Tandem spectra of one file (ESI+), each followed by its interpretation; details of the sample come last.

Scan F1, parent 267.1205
80.9381/2.3
95.0862/3.8 = C7H11+
100.0396/4.3
123.0422/5.0 = C5H8NaO2+
123.0807/5.1 = C8H11O+
168.1023/3.9
179.1038/11.9 = C9H16NaO2+ (loss of C3H4O3)
191.0692/3.3 = C9H12NaO3+ (loss of C3H8O2)
192.9111/4.5
209.0785/31.8 = C9H14NaO4+ (loss of C3H6O)
210.9214/4.9
219.0656/2.4
220.9059/14.8
226.0688/6.3
238.9167/5.6
243.0430/3.0
249.0736/3.8
249.1085/3.4
267.1201/100.0 = C12H20NaO5+ (precursor)
-> Best ion formula, uncertain: C12H20NaO5+. A better scan would help confirm this. Confidence 0.64. Observed at 8.2 min.

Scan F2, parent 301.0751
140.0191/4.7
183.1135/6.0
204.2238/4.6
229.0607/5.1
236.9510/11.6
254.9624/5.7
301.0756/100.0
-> Best ion formula, uncertain: C18H15NaOP+. Another ion of the same compound would help confirm this. Observed at 8.1 min.

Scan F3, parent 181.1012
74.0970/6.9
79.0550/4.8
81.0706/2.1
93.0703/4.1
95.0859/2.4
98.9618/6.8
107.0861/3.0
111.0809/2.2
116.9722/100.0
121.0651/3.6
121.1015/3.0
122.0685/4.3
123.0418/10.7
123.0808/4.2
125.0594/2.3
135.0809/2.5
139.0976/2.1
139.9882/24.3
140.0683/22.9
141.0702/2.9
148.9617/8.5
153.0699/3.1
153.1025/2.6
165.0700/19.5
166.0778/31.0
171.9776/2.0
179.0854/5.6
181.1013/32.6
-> Best ion formula, uncertain: C14H13+. The call may need more than this one scan. Much of the strong signal is not assigned to this ion. Observed at 8.2 min.

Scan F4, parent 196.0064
72.9378/10.7
81.0338/1.1
81.0705/2.0
84.0813/2.1
90.9483/5.4
93.0703/0.9
94.0654/1.5
95.0497/2.4
95.0859/2.5
97.1016/0.8
98.0609/1.1
108.9586/1.6
109.0649/0.8
109.1015/2.7
112.0760/13.9
113.9640/36.2 = C3NO2S+ (loss of C5H6O)
123.1170/11.6
130.9665/0.9
131.9744/26.3 = C3H2NO3S+ (loss of C5H4)
134.0060/20.6 = C7H4NS+ (loss of CH2O3)
136.0765/1.0
137.0490/1.2
137.0597/1.3
149.9614/1.3
150.0913/1.7
151.1482/8.2
152.0159/0.9
154.9902/3.4
155.0815/1.2
172.9425/6.0
177.9958/8.4
178.0861/1.3
178.1584/1.0
179.1432/1.3
190.9529/7.1
196.0064/100.0 = C8H6NO3S+ (precursor)
-> Best ion formula, uncertain: C8H6NO3S+. The call may need more than this one scan. Confidence 0.53. Observed at 8.2 min.

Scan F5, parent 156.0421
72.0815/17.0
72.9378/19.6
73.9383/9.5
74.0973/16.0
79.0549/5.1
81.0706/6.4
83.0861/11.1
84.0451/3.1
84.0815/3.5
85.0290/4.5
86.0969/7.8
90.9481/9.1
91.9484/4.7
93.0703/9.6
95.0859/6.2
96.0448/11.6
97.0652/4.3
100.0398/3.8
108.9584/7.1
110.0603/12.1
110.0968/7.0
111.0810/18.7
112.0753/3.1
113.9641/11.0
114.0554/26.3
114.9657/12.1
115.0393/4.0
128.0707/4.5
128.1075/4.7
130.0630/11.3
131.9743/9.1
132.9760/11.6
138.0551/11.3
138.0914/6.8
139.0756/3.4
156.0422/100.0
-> Low-mass fragments fit 115.0393 C5H7O3+, 100.0398 C4H6NO2+, 85.0290 C4H5O2+. No confident formula. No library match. Observed at 8.1 min.

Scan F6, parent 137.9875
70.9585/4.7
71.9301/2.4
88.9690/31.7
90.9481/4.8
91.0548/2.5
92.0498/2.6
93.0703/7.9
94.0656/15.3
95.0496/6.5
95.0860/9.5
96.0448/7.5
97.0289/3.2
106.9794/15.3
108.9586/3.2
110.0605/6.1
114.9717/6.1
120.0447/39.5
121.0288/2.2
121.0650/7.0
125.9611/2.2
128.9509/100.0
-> Likely iron adduct ion: FeC4H6N2+. Confidence 0.96. Observed at 8.1 min.

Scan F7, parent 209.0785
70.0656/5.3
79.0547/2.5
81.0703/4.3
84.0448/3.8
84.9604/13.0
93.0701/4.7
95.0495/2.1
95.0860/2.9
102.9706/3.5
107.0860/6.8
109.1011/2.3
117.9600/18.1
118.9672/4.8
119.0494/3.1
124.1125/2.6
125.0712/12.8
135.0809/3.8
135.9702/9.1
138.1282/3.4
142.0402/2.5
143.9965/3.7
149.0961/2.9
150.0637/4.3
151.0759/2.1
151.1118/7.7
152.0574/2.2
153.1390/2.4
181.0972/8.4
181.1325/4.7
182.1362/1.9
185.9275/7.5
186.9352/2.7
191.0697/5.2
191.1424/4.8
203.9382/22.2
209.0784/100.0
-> Low-mass fragments fit 109.1011 C8H13+, 107.0860 C8H11+, 95.0860 C7H11+, 95.0495 C6H7O+, 93.0701 C7H9+, 84.0448 C4H6NO+, 81.0703 C6H9+, 79.0547 C6H7+, 70.0656 C4H8N+. Commonly read as 84.0448 (glutamate or glutamine fragment), 70.0656 (proline immonium), though other structures fit. No confident formula. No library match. Observed at 8.3 min.

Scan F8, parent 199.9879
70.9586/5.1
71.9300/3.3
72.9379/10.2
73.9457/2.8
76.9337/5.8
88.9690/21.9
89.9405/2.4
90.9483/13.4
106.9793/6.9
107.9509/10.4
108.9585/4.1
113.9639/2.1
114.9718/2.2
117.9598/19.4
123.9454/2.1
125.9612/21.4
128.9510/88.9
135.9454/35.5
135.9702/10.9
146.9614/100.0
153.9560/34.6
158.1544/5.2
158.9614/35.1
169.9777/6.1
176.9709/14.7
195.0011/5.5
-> Likely inorganic or metal-containing ion. Confidence 0.80. Observed at 8.3 min.

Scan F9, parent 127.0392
71.0498/3.7 = C4H7O+ (loss of C2O2)
79.0548/1.5
81.0341/11.0 = C5H5O+ (loss of CH2O2)
81.0705/4.9
83.0497/0.8
84.0157/1.4
84.0450/1.0
84.9603/2.4
85.0289/0.7
85.0516/6.9
85.0653/0.9
85.9461/0.5
85.9636/0.9
93.0211/0.5
96.0085/1.1
99.0444/2.9 = C5H7O2+ (loss of CO)
102.9707/0.8
109.0288/21.9 = C6H5O2+ (loss of H2O)
109.0651/2.9
110.0241/2.3
127.0392/100.0 = C6H7O3+ (precursor)
-> Composition C6H7O3+; not identified further. Likely class: Phenols. A better scan would help confirm this. Confidence 0.96. Observed at 8.1 min.

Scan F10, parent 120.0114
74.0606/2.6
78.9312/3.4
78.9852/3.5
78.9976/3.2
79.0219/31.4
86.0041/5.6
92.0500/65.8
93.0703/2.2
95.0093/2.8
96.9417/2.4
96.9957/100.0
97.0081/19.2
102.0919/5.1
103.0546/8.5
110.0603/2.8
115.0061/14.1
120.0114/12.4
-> No confident formula. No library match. Observed at 8.1 min.

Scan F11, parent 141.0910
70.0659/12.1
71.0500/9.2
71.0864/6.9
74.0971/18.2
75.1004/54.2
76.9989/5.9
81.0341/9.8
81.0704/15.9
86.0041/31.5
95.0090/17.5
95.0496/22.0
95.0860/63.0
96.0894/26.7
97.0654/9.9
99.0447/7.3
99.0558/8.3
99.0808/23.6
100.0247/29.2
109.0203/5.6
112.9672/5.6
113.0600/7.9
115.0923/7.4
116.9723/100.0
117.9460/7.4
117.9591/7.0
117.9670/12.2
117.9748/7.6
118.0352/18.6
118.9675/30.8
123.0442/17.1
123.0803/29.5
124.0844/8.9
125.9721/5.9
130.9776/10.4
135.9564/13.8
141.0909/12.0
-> Losses from the precursor: H2O to 123.0803, C2H2O to 99.0808, CH2O2 to 95.0860, C2H6O to 95.0496. Low-mass fragments fit 123.0803 C8H11O+, 113.0600 C6H9O2+, 99.0808 C6H11O+, 99.0558 C4H7N2O+, 99.0447 C5H7O2+, 97.0654 C6H9O+, 95.0860 C7H11+, 95.0496 C6H7O+, 81.0704 C6H9+, 81.0341 C5H5O+. No confident formula. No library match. Observed at 8.1 min.

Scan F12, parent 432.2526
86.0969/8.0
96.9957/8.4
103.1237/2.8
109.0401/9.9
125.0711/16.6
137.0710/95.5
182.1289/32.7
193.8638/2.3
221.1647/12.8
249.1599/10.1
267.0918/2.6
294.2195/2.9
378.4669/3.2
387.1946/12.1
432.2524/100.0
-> Losses from the precursor: C2H7N to 387.1946. Ranked ion formulas (unconfirmed): C20H38N3O5S+ (90% of fragment height). Top candidate: [M+H]+ of C20H37N3O5S. Assuming C20H38N3O5S+: fragment formulas: 387.1946 C18H31N2O5S+, 249.1599 C14H21N2O2+, 221.1647 C13H21N2O+, 182.1289 C9H16N3O+, 137.0710 C7H9N2O+, 125.0711 C6H9N2O+, 109.0401 C5H5N2O+, 96.9957 CH5O3S+, 86.0969 C5H12N+. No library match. Observed at 8.1 min.

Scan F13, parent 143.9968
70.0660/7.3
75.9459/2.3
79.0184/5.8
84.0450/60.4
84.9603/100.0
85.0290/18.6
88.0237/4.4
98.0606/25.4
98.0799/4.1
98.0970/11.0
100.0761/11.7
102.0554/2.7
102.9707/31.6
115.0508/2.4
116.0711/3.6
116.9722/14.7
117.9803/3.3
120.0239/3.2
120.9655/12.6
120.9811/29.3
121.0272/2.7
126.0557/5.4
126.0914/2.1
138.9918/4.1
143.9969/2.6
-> Likely inorganic or metal-containing ion. A better scan would help confirm this. Confidence 0.78. Observed at 8.3 min.

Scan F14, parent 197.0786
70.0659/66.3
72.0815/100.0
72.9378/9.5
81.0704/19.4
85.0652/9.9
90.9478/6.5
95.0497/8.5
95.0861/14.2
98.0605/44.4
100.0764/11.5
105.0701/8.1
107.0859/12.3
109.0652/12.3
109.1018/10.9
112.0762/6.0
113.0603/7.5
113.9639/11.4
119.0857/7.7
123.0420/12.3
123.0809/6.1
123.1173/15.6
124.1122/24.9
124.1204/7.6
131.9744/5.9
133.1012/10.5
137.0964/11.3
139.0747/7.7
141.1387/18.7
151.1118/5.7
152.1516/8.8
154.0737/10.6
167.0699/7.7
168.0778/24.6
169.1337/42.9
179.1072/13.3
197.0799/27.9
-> Losses from the precursor: HNCO to 154.0737. Low-mass fragments fit 113.0603 C6H9O2+, 95.0861 C7H11+, 85.0652 C5H9O+, 81.0704 C6H9+. No confident formula. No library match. Observed at 8.3 min.

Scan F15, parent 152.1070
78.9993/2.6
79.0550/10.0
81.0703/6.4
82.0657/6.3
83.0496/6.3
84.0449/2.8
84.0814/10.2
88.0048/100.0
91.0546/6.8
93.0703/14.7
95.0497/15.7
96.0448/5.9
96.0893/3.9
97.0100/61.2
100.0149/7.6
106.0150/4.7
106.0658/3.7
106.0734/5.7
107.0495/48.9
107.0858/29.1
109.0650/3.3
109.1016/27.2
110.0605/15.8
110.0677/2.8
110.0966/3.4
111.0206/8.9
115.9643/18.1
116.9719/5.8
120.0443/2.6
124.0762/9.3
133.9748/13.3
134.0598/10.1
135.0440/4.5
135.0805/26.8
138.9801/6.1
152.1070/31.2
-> Composition C9H14NO+; not identified further. Observed at 8.1 min.

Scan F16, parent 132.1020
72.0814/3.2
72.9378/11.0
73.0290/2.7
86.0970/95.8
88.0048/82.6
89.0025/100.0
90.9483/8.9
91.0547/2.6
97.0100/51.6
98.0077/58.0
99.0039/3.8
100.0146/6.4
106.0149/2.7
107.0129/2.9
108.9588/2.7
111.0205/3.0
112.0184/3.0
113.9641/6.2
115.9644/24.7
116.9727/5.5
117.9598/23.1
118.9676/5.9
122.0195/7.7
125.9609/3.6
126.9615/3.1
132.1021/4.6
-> Likely formula C6H13NO2 ([M+H]+, ion C6H14NO2+). Much of the strong signal is not assigned to this ion. Observed at 8.3 min.

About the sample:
Instrument: Q Exactive
Study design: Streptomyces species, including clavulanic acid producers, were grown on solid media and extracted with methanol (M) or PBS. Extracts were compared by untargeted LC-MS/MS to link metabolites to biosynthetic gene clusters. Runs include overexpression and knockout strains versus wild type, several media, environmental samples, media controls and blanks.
Run details: run type: blank
Dataset: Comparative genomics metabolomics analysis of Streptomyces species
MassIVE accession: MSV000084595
